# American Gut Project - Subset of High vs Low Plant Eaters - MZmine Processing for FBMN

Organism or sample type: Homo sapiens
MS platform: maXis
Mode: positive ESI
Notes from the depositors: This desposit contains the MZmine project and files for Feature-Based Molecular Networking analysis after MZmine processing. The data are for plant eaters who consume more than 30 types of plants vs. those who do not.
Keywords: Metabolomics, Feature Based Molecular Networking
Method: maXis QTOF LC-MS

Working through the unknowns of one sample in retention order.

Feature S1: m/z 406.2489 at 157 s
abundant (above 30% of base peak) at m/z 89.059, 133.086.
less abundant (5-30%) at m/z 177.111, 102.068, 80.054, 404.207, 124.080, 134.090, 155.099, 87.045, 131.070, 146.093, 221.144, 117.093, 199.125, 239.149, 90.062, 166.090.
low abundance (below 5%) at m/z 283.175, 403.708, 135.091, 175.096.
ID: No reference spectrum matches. No confident formula. By mass alone: 133.086 C6H13O3+, 131.070 C6H11O3+, 89.059 C4H9O2+.

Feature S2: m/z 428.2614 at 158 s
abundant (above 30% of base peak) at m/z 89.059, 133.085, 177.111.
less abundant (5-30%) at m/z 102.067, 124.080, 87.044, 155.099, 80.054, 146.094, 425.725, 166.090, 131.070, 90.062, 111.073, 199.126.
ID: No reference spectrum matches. No confident formula. By mass alone: 131.070 C6H11O3+, 89.059 C4H9O2+, 87.044 C4H7O2+.

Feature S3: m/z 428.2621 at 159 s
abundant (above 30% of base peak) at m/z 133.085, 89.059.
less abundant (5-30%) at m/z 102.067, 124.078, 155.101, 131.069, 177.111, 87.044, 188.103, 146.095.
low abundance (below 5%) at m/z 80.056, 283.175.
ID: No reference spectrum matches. No confident formula. By mass alone: 89.059 C4H9O2+, 87.044 C4H7O2+.

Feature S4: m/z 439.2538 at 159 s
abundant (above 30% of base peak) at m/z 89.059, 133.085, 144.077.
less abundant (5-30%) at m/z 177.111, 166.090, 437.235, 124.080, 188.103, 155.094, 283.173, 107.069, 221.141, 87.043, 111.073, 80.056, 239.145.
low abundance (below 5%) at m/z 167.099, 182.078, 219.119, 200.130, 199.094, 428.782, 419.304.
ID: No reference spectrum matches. No confident formula. By mass alone: 107.069 C4H11O3+, 89.059 C4H9O2+, 87.043 C4H7O2+.

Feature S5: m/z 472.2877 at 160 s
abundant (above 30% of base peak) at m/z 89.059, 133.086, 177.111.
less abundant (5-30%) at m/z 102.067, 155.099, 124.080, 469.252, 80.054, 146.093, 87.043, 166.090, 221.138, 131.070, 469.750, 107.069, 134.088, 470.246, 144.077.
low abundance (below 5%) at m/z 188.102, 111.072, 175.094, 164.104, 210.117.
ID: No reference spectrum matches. No confident formula. By mass alone: 133.086 C6H13O3+, 89.059 C4H9O2+.

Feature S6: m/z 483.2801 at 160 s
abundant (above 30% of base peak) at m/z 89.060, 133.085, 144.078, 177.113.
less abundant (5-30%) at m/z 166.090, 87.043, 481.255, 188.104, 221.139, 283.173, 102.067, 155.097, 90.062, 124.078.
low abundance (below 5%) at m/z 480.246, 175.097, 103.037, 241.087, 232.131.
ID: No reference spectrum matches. No confident formula. By mass alone: 89.060 C4H9O2+, 87.043 C4H7O2+.

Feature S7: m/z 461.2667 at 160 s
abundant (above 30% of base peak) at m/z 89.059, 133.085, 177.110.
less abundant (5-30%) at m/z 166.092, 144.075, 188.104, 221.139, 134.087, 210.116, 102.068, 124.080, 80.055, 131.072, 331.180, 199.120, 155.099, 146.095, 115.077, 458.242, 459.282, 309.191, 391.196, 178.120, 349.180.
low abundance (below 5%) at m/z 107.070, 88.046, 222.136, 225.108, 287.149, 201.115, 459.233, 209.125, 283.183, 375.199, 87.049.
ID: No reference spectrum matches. No confident formula. By mass alone: 146.095 C10H12N+, 89.059 C4H9O2+.

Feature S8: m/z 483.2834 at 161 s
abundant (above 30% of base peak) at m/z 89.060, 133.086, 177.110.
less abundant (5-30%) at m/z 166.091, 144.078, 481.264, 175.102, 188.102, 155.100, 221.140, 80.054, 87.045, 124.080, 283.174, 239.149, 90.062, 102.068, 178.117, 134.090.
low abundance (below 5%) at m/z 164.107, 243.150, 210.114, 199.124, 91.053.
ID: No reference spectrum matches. No confident formula. By mass alone: 133.086 C6H13O3+, 89.060 C4H9O2+.

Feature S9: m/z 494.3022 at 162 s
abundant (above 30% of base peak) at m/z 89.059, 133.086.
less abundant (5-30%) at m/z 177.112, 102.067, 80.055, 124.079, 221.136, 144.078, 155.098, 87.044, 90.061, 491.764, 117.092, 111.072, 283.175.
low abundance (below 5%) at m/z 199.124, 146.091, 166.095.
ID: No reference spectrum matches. No confident formula. By mass alone: 133.086 C6H13O3+, 89.059 C4H9O2+, 87.044 C4H7O2+.

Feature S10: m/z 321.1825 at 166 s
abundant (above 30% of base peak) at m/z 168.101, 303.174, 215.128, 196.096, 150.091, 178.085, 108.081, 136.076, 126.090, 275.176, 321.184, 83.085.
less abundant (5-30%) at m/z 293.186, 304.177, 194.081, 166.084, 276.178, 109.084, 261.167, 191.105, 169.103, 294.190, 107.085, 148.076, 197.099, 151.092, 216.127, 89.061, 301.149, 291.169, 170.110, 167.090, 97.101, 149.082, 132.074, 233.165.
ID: Peaks explained: 215.128 C11H19O4+, 196.096 C10H14NO3+, 178.085 C10H12NO2+, 168.101 C9H14NO2+, 150.091 C9H12NO+, 108.081 C7H10N+. Likely formula C17H24N2O4 ([M+H]+, ion C17H25N2O4+).

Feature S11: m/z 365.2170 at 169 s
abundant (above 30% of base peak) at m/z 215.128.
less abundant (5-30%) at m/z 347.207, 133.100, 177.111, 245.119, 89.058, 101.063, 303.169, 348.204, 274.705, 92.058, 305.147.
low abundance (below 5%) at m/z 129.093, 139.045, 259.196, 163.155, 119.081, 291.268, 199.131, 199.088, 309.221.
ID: Peaks explained: 347.207 C17H31O7+, 215.128 C11H19O4+, 177.111 C8H17O4+, 133.100 C10H13+. Best ion formula, uncertain: C17H33O8+.
Chance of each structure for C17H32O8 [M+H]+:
bis(1-methoxyethyl) 2,2,3,3-tetramethylheptanediperoxoate, COC(C)OOC(=O)CCCC(C)(C)C(C)(C)C(=O)OOC(C)OC (0.15)
CC(CCC(CO)(CO)CO)=C(C)C(=O)OCCC(CO)(CO)CO (0.07)
C=C(OCCOCCOCCOCCO)C(=O)OCCCCCCO (0.03)
none of these (0.75)

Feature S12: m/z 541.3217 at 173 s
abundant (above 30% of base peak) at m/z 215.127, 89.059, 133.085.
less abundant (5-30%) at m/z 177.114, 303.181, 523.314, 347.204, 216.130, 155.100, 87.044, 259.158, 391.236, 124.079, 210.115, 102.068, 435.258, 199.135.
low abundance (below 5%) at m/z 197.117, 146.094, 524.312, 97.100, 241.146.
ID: Fragment formulas: 303.181 C15H27O6+, 215.127 C11H19O4+, 133.085 C6H13O3+, 89.059 C4H9O2+. Best ion formula, uncertain: C25H49O12+.
Chance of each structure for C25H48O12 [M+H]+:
O=C(O)CCCCCCCC(=O)OCCOCCOCCOCCOCCOCCOCCOCCO (in silico) (0.17)
none of these (0.83)

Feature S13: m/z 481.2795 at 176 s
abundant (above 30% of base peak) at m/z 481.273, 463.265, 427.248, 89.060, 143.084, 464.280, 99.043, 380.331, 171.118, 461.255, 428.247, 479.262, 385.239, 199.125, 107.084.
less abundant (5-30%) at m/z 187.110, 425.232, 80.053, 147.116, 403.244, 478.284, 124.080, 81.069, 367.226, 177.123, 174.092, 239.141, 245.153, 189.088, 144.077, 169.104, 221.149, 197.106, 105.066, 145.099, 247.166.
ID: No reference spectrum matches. No confident formula. Losses from the precursor: 3 H2O to 427.248. By mass alone: 147.116 C11H15+, 107.084 C8H11+, 89.060 C4H9O2+.

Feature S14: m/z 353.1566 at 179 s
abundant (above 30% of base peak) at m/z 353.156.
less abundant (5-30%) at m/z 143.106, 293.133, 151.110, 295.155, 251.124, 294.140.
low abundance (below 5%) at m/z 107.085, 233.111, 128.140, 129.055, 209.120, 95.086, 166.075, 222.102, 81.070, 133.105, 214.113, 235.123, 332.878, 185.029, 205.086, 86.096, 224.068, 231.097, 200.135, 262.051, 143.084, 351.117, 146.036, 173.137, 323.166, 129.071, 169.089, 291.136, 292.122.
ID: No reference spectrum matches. No confident formula. By mass alone: 129.055 C6H9O3+, 107.085 C8H11+, 95.086 C7H11+.

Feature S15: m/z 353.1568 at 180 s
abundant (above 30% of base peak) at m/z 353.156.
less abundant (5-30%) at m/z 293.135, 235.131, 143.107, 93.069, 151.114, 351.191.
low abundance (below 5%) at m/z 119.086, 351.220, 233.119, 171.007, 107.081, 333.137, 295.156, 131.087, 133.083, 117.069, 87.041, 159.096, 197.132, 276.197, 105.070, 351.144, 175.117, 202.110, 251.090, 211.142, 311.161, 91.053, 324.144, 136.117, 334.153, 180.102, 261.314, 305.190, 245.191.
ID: Peaks explained: 293.135 C14H22NaO5+, 197.132 C15H17+, 143.107 C8H15O2+, 119.086 C9H11+, 117.069 C9H9+, 93.069 C7H9+. Best ion formula, uncertain: C16H26NaO7+.
